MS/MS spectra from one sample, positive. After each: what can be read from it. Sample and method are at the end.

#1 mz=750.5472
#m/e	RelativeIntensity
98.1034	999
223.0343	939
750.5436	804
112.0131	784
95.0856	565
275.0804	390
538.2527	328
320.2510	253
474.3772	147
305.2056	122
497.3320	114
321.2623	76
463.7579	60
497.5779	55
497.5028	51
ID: Ion formula probably C41H77NNaO9+. This scan alone may not settle the call. RT = 16.8 min

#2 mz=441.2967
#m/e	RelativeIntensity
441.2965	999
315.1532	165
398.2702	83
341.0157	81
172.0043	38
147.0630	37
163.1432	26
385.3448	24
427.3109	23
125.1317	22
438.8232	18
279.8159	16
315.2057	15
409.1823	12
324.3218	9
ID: Ion formula probably C26H42NaO4+. This scan alone may not settle the call. RT = 16.8 min

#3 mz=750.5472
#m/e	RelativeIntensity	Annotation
750.5455	999	precursor
467.1677	65
451.3450	64
115.0942	63
270.2035	55	C13H29NNaO3+
497.4791	44
496.3718	34
307.1458	31
175.1331	30	C9H19O3+
270.2224	18	C19H28N+
ID: Ion formula probably C41H77NNaO9+. This scan alone may not settle the call. RT = 16.8 min

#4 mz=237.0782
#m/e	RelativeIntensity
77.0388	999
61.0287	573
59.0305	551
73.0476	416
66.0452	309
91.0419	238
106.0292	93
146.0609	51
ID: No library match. Formula: undetermined. By mass alone: 77.0388 C6H5+, 61.0287 C2H5O2+. RT = 16.7 min

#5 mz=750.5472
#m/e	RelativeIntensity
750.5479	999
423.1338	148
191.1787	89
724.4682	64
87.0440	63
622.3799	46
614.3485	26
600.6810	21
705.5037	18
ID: Ion formula probably C41H77NNaO9+. This scan alone may not settle the call. RT = 16.8 min

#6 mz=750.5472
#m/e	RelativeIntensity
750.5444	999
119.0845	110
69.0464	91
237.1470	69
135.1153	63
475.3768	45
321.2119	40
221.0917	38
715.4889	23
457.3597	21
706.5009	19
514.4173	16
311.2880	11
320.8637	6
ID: Ion formula probably C41H77NNaO9+. This scan alone may not settle the call. RT = 16.8 min

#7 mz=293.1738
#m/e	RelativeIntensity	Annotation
65.0383	999	C5H5+
66.0405	311
92.0480	291
93.0329	266	C6H5O+
79.0528	198
78.0329	115
207.0981	107
194.0679	78
276.0902	71
149.0202	68
266.1063	61
192.0810	48
164.9502	42
ID: Likely formula C17H24O4 ([M+H]+, ion C17H25O4+). Likely class: Benzene and substituted derivatives. This scan alone may not settle the call. RT = 16.8 min

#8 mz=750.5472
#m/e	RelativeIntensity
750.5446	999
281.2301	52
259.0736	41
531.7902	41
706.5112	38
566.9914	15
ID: Ion formula probably C41H77NNaO9+. This scan alone may not settle the call. RT = 16.7 min

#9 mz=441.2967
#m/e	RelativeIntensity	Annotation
121.0989	999
274.1247	744
81.0704	524	C6H9+
231.0999	431
271.1354	398
257.1848	318
263.1006	315
171.1168	249	C13H15+
254.1884	190
67.0541	161	C5H7+
218.1075	144
302.1531	129
79.0558	128
180.0874	53
69.0696	43	C5H9+
ID: Likely Maxacalcitol, C=C1C(=CC=C2CCCC3(C)C2CCC3C(C)OCCC(C)(C)O)CC(O)CC1O (C26H42O4, [M+Na]+). Likely class: Steroids and steroid derivatives. RT = 16.8 min.
Candidates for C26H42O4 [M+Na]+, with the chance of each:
  0.84 Maxacalcitol, C=C1C(=CC=C2CCCC3(C)C2CCC3C(C)OCCC(C)(C)O)CC(O)CC1O
  0.16 other

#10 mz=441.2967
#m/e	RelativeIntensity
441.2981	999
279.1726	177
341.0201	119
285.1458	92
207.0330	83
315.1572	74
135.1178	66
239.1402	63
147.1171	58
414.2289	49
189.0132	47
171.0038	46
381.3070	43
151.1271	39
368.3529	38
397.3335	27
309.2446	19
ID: [M+Na]+ of C26H42O4; a weak lead is Diisononyl phthalate, CC(C)CCCCCCOC(=O)c1ccccc1C(=O)OCCCCCCC(C)C or something close to it. RT = 16.7 min

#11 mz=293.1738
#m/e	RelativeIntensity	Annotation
65.0390	999	C5H5+
121.0260	318
93.0341	274	C6H5O+
67.0547	194	C5H7+
57.0701	170	C4H9+
55.0544	169	C4H7+
66.0422	154
279.0942	129
179.0866	122
94.0370	122
122.0318	117
220.1097	106	C13H16O3+•
165.0707	98
141.0655	92
140.0470	67
280.1141	52
79.0524	47
ID: Likely formula C17H24O4 ([M+H]+, ion C17H25O4+). Likely class: Benzene and substituted derivatives. This scan alone may not settle the call. RT = 16.8 min.
Candidates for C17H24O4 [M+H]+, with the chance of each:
  0.11 monoisononyl phthalate, CC(C)CCCCCCOC(=O)c1ccccc1C(=O)O
  0.07 2-nonoxycarbonylbenzoic acid, CCCCCCCCCOC(=O)c1ccccc1C(=O)O
  0.82 other

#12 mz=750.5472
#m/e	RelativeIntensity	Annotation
750.5446	999	precursor
236.1477	746	C10H22NO5+
104.1054	508
57.0701	495	C4H9+
113.0203	476	C3H6NaO3+
93.0702	388	C7H9+
144.1019	385	C7H14NO2+
132.1023	349	C6H14NO2+
512.3061	345
478.3066	271
72.0884	263
497.3172	249
307.1877	217	C16H28NaO4+
319.1175	190	C17H19O6+
126.0272	183
318.1428	165
84.0800	164	C5H10N+
456.3711	133
514.2413	125
515.4030	116
474.3847	77
496.3248	75
161.1299	73
99.0817	59
ID: A weak lead: HexCer 35:2;O3, C41H77NO9, [M+Na]+. This scan alone may not settle the call. RT = 16.7 min

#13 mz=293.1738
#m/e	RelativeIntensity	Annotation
149.0228	999	C8H5O3+
85.0997	149
57.0691	131	C4H9+
150.0246	112
71.0862	48	C5H11+
ID: [M+H]+ of C17H24O4; a weak lead is 2-nonoxycarbonylbenzoic acid, CCCCCCCCCOC(=O)c1ccccc1C(=O)O or something close to it. Likely class: Benzene and substituted derivatives. RT = 16.8 min.
Candidates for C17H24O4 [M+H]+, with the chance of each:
  0.18 monoisononyl phthalate, CC(C)CCCCCCOC(=O)c1ccccc1C(=O)O
  0.17 2-nonoxycarbonylbenzoic acid, CCCCCCCCCOC(=O)c1ccccc1C(=O)O
  0.65 other

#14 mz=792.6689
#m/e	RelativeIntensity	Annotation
792.6699	999	precursor
514.4071	432	C29H56NO6+
515.4097	233
236.1484	198	C10H22NO5+
496.3991	141	C29H54NO5+
104.1076	109
238.1547	100	C14H22O3+•
240.0777	87	C15H12O3+•
241.0688	83	C11H13O6+
238.0786	80
144.0991	64
59.0733	63
452.4073	54	C28H54NO3+
497.3937	46
537.4307	46
135.1157	42	C10H15+
60.0815	40
699.1396	39
155.1053	39
98.1053	38
135.1314	36
107.0894	35
82.0739	35
237.0759	34	C12H13O5+
326.3459	30
544.6284	30
516.4049	26
470.4271	20
496.9237	18
ID: Ion formula probably C48H90NO7+. RT = 16.8 min

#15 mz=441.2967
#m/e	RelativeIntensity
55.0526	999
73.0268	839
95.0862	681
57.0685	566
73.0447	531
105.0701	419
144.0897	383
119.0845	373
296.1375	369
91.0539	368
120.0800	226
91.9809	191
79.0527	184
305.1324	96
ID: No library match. Formula: undetermined. By mass alone: 120.0800 C8H10N+, 105.0701 C8H9+, 95.0862 C7H11+, 91.0539 C7H7+. Commonly read as 120.0800 (phenylalanine immonium), 91.0539 (benzyl or tropylium), though other structures fit. RT = 16.7 min

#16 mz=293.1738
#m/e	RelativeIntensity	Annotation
149.0229	999	C8H5O3+
85.1010	180	C6H13+
71.0855	170	C5H11+
150.0236	147
72.0912	73
58.0736	67
177.1606	64
ID: Likely formula C17H24O4 ([M+H]+, ion C17H25O4+). Likely class: Benzene and substituted derivatives. This scan alone may not settle the call. RT = 16.8 min.
Candidates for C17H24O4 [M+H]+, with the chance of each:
  0.12 monoisononyl phthalate, CC(C)CCCCCCOC(=O)c1ccccc1C(=O)O
  0.07 1-O-butyl 2-O-pentyl benzene-1,2-dicarboxylate, CCCCCOC(=O)c1ccccc1C(=O)OCCCC
  0.04 2-nonoxycarbonylbenzoic acid, CCCCCCCCCOC(=O)c1ccccc1C(=O)O
  0.77 other

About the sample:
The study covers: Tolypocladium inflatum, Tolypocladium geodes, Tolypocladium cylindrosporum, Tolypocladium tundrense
Instrument: 6545 Q-TOF LC/MS
Study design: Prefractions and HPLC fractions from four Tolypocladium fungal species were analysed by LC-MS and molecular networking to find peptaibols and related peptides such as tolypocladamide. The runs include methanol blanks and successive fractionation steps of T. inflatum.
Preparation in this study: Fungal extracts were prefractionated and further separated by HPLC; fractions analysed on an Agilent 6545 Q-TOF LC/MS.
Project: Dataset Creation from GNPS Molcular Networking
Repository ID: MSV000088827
